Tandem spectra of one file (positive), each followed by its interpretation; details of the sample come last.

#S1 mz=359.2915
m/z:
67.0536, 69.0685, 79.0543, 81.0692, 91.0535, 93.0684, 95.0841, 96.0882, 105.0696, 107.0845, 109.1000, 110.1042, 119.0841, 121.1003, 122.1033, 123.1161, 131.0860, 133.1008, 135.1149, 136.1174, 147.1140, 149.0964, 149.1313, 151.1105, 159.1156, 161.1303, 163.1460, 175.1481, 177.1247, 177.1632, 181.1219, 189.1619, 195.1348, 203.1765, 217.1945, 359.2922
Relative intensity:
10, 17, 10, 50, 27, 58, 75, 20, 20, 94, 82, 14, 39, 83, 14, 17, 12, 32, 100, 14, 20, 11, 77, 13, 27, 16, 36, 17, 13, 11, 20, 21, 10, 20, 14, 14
[M+H-H2O]+ of C24H40O3; a weak lead is Lithocholic acid, CC(CCC(=O)O)C1CCC2C3CCC4CC(O)CCC4(C)C3CCC12C or something close to it. Estimated probability 0.52. tR 416 s.
Candidates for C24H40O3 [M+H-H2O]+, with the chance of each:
  Lithocholic acid, CC(CCC(=O)O)C1CCC2C3CCC4CC(O)CCC4(C)C3CCC12C (0.46)
  CC(CCC(=O)O)C1CCC2C3CCC4CCCC(O)C4(C)C3CCC12C (0.04)
  CC(CCC1CCC2C3CCC4CC(O)CCC4(C)C3CCC12C)C(=O)O (0.03)
  not listed (0.47)

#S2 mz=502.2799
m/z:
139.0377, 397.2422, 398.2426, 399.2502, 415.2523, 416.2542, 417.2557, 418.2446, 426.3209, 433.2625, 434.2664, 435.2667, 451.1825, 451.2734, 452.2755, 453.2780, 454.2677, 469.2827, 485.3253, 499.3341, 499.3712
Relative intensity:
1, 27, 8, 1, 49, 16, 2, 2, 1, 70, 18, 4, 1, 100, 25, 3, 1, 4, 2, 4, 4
Candidate ion formulas, none certain: C25H44NO7S+ (79% of fragment height). tR 416 s.

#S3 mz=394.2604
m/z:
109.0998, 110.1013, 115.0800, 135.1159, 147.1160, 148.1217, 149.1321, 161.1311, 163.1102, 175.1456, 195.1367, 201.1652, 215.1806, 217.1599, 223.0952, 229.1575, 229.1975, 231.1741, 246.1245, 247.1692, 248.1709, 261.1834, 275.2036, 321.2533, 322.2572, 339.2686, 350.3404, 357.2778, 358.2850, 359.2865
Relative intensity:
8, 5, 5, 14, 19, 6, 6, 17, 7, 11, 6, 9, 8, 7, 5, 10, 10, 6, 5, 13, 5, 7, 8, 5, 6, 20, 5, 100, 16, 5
Mass differences fit HCl to 358.2850. Low-mass fragments fit 161.1311 C12H17+, 147.1160 C11H15+, 135.1159 C10H15+, 109.0998 C8H13+. tR 424 s.

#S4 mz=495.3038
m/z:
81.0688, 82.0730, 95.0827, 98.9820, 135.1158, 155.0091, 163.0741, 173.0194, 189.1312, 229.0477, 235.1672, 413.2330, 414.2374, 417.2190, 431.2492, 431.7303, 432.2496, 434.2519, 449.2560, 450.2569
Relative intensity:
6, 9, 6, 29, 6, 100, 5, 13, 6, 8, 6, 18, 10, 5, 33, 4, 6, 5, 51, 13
Ion formula C24H48O8P+; adduct and structure open. A better scan would help confirm this. tR 426 s.

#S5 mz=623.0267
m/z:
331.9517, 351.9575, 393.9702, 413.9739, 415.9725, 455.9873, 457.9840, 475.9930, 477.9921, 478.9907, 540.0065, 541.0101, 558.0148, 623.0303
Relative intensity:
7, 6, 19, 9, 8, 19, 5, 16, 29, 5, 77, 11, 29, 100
Reads as inorganic or metal-containing ion. A better scan would help confirm this. Estimated probability 0.78. tR 481 s.

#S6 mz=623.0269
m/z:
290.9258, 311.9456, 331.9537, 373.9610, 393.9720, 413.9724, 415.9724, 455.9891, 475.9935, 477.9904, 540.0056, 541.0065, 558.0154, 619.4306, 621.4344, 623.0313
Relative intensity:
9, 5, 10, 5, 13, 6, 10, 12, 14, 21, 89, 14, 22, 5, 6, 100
Reads as inorganic or metal-containing ion. A better scan would help confirm this. Estimated probability 0.78. tR 545 s.

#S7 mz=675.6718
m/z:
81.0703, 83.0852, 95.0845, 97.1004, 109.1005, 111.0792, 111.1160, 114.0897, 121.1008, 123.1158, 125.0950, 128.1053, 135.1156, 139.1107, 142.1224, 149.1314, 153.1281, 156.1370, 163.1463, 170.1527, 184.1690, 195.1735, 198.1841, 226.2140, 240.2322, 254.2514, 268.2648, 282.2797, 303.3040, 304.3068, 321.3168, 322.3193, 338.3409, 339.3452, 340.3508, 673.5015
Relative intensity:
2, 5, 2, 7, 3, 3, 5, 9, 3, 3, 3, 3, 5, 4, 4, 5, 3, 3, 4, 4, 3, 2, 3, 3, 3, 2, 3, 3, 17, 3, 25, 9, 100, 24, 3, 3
Ion formula C44H87N2O2+; adduct and structure open. A better scan would help confirm this. tR 553 s.

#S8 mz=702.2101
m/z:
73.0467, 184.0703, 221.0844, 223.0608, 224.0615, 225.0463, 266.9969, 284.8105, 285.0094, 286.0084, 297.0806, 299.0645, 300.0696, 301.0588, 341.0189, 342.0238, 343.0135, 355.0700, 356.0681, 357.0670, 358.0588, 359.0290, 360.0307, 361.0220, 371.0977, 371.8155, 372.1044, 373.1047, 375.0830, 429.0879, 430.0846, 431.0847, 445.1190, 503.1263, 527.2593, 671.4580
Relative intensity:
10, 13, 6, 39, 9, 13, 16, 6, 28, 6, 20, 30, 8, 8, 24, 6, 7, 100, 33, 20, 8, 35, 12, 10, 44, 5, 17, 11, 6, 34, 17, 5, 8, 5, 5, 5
Reads as siloxane background ion. Estimated probability 0.95. tR 570 s.

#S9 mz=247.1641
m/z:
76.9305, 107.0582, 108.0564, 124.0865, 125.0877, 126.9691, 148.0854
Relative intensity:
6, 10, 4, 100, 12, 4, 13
Best ion formula, uncertain: C12H19N6+. Estimated probability 0.74. tR 574 s.

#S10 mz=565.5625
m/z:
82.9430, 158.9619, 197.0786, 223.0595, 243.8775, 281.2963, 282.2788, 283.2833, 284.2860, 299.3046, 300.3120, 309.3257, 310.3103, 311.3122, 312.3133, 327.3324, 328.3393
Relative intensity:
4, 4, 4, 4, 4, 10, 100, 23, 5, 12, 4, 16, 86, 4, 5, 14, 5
Best ion formula, uncertain: C36H73N2O2+. This spectrum alone may not be enough to confirm it. tR 580 s.

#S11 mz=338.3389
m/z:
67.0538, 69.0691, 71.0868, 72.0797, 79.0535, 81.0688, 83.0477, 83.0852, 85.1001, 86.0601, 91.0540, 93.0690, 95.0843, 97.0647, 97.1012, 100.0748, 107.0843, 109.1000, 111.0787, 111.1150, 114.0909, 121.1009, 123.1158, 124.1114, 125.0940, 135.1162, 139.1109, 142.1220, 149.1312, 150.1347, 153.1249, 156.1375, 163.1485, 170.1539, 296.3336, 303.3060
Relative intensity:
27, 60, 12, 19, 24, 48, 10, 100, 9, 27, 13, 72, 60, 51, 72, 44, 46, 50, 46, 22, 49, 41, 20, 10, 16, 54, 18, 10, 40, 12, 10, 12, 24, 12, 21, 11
Likely formula C22H43NO ([M+H]+, ion C22H44NO+). Estimated probability 0.92. tR 583 s.

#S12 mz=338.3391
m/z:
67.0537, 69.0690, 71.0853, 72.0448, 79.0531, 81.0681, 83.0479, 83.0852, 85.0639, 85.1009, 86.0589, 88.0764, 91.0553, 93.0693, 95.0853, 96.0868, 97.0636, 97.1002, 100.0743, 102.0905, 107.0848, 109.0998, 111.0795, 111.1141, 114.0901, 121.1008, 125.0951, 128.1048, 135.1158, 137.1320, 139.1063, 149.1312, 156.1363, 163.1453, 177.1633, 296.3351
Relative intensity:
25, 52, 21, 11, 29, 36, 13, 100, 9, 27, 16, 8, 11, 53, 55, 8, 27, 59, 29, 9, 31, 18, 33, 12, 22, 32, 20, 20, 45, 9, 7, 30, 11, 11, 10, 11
Likely formula C22H43NO ([M+H]+, ion C22H44NO+). Estimated probability 0.92. tR 614 s.

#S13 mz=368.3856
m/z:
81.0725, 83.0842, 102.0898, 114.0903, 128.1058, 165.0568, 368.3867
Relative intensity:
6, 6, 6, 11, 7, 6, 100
Best ion formula, uncertain: C24H50NO+. Estimated probability 0.86. tR 623 s.
Candidates, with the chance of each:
  cethexonium, CCCCCCCCCCCCCCCC[N+](C)(C)C1CCCCC1O as [M]+ (0.29)
  4-ethyl-2-octadecan-2-ylmorpholine, CCCCCCCCCCCCCCCCC(C)C1CN(CC)CCO1 as [M+H]+ (0.05)
  not listed (0.66)

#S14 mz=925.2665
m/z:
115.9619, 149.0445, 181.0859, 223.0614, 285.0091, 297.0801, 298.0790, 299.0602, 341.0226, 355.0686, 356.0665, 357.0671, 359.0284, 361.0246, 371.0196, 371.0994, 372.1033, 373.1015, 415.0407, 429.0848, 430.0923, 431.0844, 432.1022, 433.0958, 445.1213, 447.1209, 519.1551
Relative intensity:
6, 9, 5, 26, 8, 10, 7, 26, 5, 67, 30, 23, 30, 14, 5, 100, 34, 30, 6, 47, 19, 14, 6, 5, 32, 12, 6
Reads as siloxane background ion. Estimated probability 0.95. tR 652 s.

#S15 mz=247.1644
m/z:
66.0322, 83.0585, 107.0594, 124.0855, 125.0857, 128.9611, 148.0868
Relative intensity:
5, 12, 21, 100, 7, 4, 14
Best ion formula, uncertain: C12H19N6+. Estimated probability 0.74. tR 669 s.

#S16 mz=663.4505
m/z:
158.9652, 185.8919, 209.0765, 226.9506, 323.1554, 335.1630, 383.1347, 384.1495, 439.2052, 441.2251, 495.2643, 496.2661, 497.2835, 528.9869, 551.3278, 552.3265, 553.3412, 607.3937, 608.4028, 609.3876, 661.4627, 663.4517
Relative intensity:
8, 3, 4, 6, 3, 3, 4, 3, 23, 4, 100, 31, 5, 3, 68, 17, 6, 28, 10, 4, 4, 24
Best ion formula, uncertain: C42H64O4P+. This spectrum alone may not be enough to confirm it. tR 675 s.

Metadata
Source: Homo sapiens
Instrument: maXis
Preparation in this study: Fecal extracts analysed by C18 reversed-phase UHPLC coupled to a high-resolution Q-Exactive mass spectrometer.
Run details: clinical group: ulcerative colitis; material: feces
Data set: IBD Severity Part 2 Human Samples
Keywords: Human, IBD, Fecal, Serum
